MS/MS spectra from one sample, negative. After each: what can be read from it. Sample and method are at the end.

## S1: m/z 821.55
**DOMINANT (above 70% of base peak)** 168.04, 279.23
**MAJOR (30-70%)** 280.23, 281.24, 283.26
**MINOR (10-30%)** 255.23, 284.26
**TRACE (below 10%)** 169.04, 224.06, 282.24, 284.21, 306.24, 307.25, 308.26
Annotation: Ion formula probably C43H82O12P-. This spectrum alone may not be enough to confirm it. tR 14.9 min. Energy setting: 63.

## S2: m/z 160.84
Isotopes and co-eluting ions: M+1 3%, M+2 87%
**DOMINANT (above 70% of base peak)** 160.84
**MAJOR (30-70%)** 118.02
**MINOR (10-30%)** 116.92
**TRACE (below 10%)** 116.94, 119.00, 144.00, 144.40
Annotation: Reads as inorganic or metal-containing ion. This scan alone may not settle the call. (p = 0.75). tR 17.2 min. Energy setting: 10.4.

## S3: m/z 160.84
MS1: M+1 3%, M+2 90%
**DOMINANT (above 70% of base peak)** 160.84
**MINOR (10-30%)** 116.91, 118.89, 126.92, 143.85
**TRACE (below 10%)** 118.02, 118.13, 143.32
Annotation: Reads as inorganic or metal-containing ion. This scan alone may not settle the call. (p = 0.78). tR 17.1 min. Energy setting: 10.4.

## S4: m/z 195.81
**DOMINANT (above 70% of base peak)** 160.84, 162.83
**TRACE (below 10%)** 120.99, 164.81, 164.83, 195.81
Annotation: Reads as inorganic or metal-containing ion. This scan alone may not settle the call. (p = 0.74). tR 16.0 min. Energy setting: 13.2.

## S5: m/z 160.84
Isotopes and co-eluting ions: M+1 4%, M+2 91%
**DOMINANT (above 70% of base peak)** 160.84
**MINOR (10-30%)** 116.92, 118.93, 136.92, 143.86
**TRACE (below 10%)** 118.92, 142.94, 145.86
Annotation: Reads as inorganic or metal-containing ion. This scan alone may not settle the call. (p = 0.78). tR 17.4 min. Energy setting: 10.4.

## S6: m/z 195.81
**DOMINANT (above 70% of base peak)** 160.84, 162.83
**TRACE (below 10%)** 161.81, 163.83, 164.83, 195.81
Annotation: Reads as inorganic or metal-containing ion. This scan alone may not settle the call. (p = 0.76). tR 15.7 min. Energy setting: 13.2.

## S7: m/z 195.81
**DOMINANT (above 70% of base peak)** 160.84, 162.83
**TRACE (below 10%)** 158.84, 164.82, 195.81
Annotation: Reads as inorganic or metal-containing ion. This scan alone may not settle the call. (p = 0.76). tR 17.1 min. Energy setting: 13.2.

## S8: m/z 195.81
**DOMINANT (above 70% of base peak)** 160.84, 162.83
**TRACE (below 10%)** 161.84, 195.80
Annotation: Reads as inorganic or metal-containing ion. This scan alone may not settle the call. (p = 0.77). tR 15.4 min. Energy setting: 13.2.

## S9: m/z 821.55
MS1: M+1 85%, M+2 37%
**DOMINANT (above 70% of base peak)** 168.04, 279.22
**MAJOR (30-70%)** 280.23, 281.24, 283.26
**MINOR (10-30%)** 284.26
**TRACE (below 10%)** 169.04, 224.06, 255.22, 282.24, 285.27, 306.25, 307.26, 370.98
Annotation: Ion formula probably C43H82O12P-. This spectrum alone may not be enough to confirm it. tR 15.2 min. Energy setting: 63.

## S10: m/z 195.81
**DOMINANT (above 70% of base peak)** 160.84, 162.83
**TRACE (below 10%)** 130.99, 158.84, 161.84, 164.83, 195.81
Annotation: Reads as inorganic or metal-containing ion. This scan alone may not settle the call. (p = 0.77). tR 16.8 min. Energy setting: 13.2.

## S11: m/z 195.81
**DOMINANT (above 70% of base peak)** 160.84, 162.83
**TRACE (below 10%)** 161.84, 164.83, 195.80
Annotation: Reads as inorganic or metal-containing ion. This scan alone may not settle the call. (p = 0.77). tR 15.9 min. Energy setting: 13.2.

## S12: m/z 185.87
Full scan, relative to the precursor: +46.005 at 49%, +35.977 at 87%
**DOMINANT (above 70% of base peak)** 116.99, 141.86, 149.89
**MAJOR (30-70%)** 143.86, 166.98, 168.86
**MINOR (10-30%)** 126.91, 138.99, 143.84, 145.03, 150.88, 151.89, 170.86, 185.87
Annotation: Reads as inorganic or metal-containing ion. This scan alone may not settle the call. (p = 0.77). tR 16.6 min. Energy setting: 12.

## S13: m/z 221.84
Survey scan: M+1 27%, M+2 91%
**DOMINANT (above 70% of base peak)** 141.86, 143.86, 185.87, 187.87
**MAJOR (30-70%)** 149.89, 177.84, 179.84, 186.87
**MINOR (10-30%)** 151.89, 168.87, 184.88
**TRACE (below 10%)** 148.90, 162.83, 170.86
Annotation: Reads as inorganic or metal-containing ion. This scan alone may not settle the call. (p = 0.78). tR 17.0 min. Energy setting: 15.

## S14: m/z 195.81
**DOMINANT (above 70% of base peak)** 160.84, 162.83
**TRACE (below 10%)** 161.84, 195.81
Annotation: Reads as inorganic or metal-containing ion. This scan alone may not settle the call. (p = 0.75). tR 16.9 min. Energy setting: 13.2.

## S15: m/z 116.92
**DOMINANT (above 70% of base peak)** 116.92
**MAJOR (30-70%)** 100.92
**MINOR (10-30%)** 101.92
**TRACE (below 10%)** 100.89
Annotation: Reads as inorganic or metal-containing ion. This scan alone may not settle the call. (p = 0.78). tR 17.0 min. Energy setting: 7.

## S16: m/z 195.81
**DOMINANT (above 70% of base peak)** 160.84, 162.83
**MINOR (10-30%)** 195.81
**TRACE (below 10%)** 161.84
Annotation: Reads as inorganic or metal-containing ion. This scan alone may not settle the call. (p = 0.77). tR 16.4 min. Energy setting: 13.2.

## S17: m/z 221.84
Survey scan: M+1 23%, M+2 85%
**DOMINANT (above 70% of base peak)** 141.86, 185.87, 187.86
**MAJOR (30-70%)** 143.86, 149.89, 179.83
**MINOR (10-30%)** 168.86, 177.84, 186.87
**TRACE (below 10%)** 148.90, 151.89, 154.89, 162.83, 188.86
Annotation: Reads as inorganic or metal-containing ion. This scan alone may not settle the call. (p = 0.78). tR 17.2 min. Energy setting: 15.

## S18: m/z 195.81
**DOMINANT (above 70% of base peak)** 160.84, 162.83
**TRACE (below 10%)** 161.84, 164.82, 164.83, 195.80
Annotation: Reads as inorganic or metal-containing ion. This scan alone may not settle the call. (p = 0.77). tR 17.4 min. Energy setting: 13.2.

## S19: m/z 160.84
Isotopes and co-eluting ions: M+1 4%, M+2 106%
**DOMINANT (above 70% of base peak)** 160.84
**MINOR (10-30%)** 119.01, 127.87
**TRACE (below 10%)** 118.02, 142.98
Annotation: Reads as inorganic or metal-containing ion. This scan alone may not settle the call. (p = 0.78). tR 14.9 min. Energy setting: 10.4.

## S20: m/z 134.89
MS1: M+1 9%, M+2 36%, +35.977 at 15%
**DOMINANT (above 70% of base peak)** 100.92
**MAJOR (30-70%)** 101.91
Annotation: Reads as inorganic or metal-containing ion. This scan alone may not settle the call. (p = 0.77). tR 17.0 min. Energy setting: 8.

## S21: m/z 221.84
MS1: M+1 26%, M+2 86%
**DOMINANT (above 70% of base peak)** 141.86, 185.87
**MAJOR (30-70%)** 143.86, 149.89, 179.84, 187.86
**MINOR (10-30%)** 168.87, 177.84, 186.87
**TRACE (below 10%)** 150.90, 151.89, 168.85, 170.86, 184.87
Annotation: Reads as inorganic or metal-containing ion. This scan alone may not settle the call. (p = 0.78). tR 17.1 min. Energy setting: 15.

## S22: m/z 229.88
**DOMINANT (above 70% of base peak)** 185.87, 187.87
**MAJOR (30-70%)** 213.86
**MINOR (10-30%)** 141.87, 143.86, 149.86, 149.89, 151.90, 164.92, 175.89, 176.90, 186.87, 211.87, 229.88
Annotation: Reads as inorganic or metal-containing ion. This scan alone may not settle the call. (p = 0.78). tR 17.1 min. Energy setting: 16.

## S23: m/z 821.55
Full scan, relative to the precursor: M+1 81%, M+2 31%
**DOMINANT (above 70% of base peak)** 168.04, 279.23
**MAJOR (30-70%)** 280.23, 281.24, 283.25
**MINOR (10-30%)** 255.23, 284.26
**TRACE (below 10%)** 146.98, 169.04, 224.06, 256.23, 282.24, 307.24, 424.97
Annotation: Ion formula probably C43H82O12P-. This spectrum alone may not be enough to confirm it. tR 15.6 min. Energy setting: 63.

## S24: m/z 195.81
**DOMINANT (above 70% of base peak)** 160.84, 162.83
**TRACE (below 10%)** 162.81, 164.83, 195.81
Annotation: Reads as inorganic or metal-containing ion. This scan alone may not settle the call. (p = 0.77). tR 16.2 min. Energy setting: 13.2.

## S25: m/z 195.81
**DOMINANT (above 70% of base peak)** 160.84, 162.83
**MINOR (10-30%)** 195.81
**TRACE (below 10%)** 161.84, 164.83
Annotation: Reads as inorganic or metal-containing ion. This scan alone may not settle the call. (p = 0.76). tR 17.2 min. Energy setting: 13.2.

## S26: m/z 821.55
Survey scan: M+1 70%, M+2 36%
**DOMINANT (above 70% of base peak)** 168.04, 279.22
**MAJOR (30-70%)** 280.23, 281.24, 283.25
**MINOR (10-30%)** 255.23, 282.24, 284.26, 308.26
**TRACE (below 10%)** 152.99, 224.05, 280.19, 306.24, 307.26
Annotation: Ion formula probably C43H82O12P-. This spectrum alone may not be enough to confirm it. (p = 0.83). tR 15.0 min. Energy setting: 63.

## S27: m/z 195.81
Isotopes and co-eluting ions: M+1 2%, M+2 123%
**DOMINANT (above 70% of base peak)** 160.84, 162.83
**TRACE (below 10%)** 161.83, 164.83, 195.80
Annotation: Reads as inorganic or metal-containing ion. This scan alone may not settle the call. (p = 0.74). tR 15.2 min. Energy setting: 13.2.

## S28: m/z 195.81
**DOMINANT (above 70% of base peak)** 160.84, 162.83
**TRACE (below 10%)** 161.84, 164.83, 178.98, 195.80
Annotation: Reads as inorganic or metal-containing ion. This scan alone may not settle the call. (p = 0.76). tR 14.9 min. Energy setting: 13.2.

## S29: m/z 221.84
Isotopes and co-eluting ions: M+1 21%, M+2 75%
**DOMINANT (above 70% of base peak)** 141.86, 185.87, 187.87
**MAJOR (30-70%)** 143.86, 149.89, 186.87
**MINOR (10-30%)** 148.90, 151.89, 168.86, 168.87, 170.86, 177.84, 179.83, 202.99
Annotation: Reads as inorganic or metal-containing ion. This scan alone may not settle the call. (p = 0.74). tR 16.5 min. Energy setting: 15.

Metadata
Source: Homo sapiens
Mass spectrometer: Agilent 6550 QTOF
Material: follicular fluid
Method: RPLC negative mode
Sample: sample source: Follicular fluid; fertility status: Control
Data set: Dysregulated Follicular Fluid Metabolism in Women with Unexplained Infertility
